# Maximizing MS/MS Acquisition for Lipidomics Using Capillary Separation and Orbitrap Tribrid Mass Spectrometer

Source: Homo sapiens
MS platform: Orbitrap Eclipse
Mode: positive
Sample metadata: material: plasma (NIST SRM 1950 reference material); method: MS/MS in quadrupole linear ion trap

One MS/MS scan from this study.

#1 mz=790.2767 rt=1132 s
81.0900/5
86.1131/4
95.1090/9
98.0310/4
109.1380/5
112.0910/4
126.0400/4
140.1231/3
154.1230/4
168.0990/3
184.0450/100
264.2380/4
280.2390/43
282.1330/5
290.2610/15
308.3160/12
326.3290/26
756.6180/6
Best ion formula, uncertain: C34H48NO20+. (p = 0.58).
Fragment ions: 184.0450 C4H10NO7+ | 282.1330 C14H20NO5+
